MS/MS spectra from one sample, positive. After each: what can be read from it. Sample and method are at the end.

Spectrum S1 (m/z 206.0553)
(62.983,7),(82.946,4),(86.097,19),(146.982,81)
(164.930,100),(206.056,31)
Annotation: Ion formula C5H14NNaO4P+; adduct and structure open. Estimated probability 0.92. Eluted at 0.3 min. CE 30.
Assigned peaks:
  m/z 86.097 C5H12N+ loss of H2NaO4P
  m/z 146.982 C2H5NaO4P+ loss of C3H9N
  m/z 206.056 C5H14NNaO4P+ precursor

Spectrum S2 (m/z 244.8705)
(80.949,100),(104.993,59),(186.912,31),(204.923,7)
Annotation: Reads as inorganic or metal-containing ion. Estimated probability 0.80. The spectrum may be mixed. Eluted at 0.3 min. CE 30.

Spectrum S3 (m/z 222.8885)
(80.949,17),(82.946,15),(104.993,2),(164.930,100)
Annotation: Reads as inorganic or metal-containing ion. Estimated probability 0.80. Eluted at 0.3 min. CE 30.

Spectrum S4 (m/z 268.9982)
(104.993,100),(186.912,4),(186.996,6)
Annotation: Reads as salt cluster ion (C6H9O6Na4+). Estimated probability 0.97. Eluted at 0.4 min. CE 30.

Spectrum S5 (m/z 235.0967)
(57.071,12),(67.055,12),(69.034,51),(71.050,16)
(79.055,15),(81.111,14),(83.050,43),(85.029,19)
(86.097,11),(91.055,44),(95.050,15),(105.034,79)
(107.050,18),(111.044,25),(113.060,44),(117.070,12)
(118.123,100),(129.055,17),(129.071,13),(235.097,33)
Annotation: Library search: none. No confident formula. Low-mass fragments fit 129.071 C10H9+, 129.055 C6H9O3+, 118.123 C6H16NO+, 117.070 C9H9+, 113.060 C6H9O2+, 107.050 C7H7O+, 95.050 C6H7O+, 91.055 C7H7+, 86.097 C5H12N+, 85.029 C4H5O2+, 83.050 C5H7O+, 79.055 C6H7+, 71.050 C4H7O+, 69.034 C4H5O+, 67.055 C5H7+, 57.071 C4H9+. Often a marker: 91.055 (benzyl or tropylium); isomers are possible. Eluted at 0.4 min. CE 30.

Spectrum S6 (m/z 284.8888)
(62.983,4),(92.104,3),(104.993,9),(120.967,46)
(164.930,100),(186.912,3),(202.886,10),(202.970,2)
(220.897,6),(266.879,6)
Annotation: Reads as inorganic or metal-containing ion. Estimated probability 0.80. The spectrum may be mixed. Eluted at 0.4 min. CE 30.

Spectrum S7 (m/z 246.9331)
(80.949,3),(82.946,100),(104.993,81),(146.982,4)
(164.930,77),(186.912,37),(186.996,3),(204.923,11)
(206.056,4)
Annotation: Reads as inorganic or metal-containing ion. Estimated probability 0.80. The spectrum may be mixed. Eluted at 0.4 min. CE 30.

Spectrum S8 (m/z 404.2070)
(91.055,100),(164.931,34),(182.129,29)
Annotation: Tentative composition C22H30NO6+. This scan alone may not settle the call. Estimated probability 0.72. Eluted at 0.4 min. CE 30.
Assigned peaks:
  m/z 91.055 C7H7+

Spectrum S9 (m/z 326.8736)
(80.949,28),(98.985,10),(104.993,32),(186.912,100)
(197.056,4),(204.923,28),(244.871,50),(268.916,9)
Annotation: Reads as inorganic or metal-containing ion. Estimated probability 0.80. Eluted at 0.4 min. CE 30.

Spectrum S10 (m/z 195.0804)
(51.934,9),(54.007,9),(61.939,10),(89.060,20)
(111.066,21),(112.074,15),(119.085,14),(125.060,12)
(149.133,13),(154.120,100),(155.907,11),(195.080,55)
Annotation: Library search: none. No confident formula. Low-mass fragments fit 89.060 C4H9O2+. Often a marker: 89.060 (polyethylene glycol unit); isomers are possible. Eluted at 0.4 min. CE 30.

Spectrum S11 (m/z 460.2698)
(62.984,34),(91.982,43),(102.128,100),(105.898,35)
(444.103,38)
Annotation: Tentative composition C26H38NO6+. Much of the strong signal is not assigned to this ion. Eluted at 0.4 min. CE 30.

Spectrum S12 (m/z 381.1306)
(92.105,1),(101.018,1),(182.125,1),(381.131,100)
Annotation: Tentative composition C20H22NaO6+. This ion alone may not settle the call. Eluted at 0.4 min. CE 30.

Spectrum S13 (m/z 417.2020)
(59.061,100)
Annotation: Tentative composition C22H29N2O6+. This ion alone may not settle the call. Estimated probability 0.89. Eluted at 0.5 min. CE 30.
Assigned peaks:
  m/z 59.061 C2H7N2+

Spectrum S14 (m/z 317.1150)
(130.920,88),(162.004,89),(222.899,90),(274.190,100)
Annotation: Ion formula C16H22KO4+; adduct and structure open. This ion alone may not settle the call. Much of the strong signal is not assigned to this ion. Eluted at 0.5 min. CE 30.

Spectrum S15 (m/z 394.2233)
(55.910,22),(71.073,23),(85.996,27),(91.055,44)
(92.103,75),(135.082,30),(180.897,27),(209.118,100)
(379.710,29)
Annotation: Tentative composition C21H32NO6+. Estimated probability 0.79. Eluted at 0.5 min. CE 30.
Assigned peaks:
  m/z 91.055 C7H7+
  m/z 135.082 C9H11O+
  m/z 209.118 C12H17O3+ loss of C9H15NO3

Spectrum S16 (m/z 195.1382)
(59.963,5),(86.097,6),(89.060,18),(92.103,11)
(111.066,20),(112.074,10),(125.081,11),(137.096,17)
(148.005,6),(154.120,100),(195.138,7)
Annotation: Tentative composition C12H19O2+. Much of the strong signal is not assigned to this ion. The spectrum may be mixed. Eluted at 0.5 min. CE 30.

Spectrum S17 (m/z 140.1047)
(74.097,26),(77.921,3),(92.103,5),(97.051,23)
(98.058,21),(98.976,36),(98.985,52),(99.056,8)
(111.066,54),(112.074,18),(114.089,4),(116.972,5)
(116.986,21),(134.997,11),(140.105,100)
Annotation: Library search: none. No confident formula. Precursor loses C2H4 to 112.074, C3H6 to 98.058. Low-mass fragments fit 74.097 C4H12N+. Eluted at 0.5 min. CE 30.

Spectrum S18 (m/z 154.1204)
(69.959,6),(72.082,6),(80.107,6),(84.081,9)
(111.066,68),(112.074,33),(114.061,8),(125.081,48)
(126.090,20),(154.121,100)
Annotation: Tentative composition C7H17NNaO+. Estimated probability 0.73. Eluted at 0.5 min. CE 30.
Structure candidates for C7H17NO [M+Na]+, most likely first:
  N,N-diethylpropan-2-amine oxide, CC[N+]([O-])(CC)C(C)C: 0.27
  N,N-diethylpropan-1-amine oxide, CCC[N+]([O-])(CC)CC (in silico): 0.07
  not listed: 0.66
Assigned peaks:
  m/z 72.082 C4H10N+ loss of C3H7NaO
  m/z 84.081 C5H10N+ loss of C2H7NaO
  m/z 112.074 C4H11NNaO+ loss of C3H6
  m/z 126.090 C5H13NNaO+ loss of C2H4
  m/z 154.121 C7H17NNaO+ precursor

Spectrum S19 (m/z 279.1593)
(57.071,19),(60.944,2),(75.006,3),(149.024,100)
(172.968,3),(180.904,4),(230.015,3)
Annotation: [M+H]+ of C16H22O4; a weak lead is Dibutyl phthalate, CCCCOC(=O)c1ccccc1C(=O)OCCCC or something close to it. Class: Benzene and substituted derivatives. Estimated probability 0.67. Eluted at 0.6 min. CE 30.
Structure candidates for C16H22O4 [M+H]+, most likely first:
  Dibutyl phthalate, CCCCOC(=O)c1ccccc1C(=O)OCCCC: 0.67
  Diisobutyl phthalate, CC(C)COC(=O)c1ccccc1C(=O)OCC(C)C: 0.09
  not listed: 0.24
Assigned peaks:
  m/z 57.071 C4H9+
  m/z 149.024 C8H5O3+ loss of C8H18O

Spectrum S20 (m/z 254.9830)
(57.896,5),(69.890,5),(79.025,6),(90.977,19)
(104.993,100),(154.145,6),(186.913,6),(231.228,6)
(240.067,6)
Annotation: Reads as salt cluster ion (C5H7O6Na4+). Estimated probability 0.97. Eluted at 0.6 min. CE 30.

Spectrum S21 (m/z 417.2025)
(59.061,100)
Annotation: Tentative composition C22H29N2O6+. This ion alone may not settle the call. Estimated probability 0.80. Eluted at 0.6 min. CE 30.
Assigned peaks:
  m/z 59.061 C2H7N2+

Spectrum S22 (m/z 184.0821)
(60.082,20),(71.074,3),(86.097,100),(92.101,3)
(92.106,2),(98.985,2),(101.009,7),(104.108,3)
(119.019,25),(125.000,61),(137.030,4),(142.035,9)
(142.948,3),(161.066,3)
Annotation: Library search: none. No confident formula. The spectrum may be mixed. Eluted at 0.6 min. CE 30.

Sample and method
Sample origin: Homo sapiens
Acquired on: Thermo Q Exactive Orbitrap
Method: positive ion mode, C18 reversed phase
Material: melanoma cells
Strain: A375
Extract: methanol
Sample: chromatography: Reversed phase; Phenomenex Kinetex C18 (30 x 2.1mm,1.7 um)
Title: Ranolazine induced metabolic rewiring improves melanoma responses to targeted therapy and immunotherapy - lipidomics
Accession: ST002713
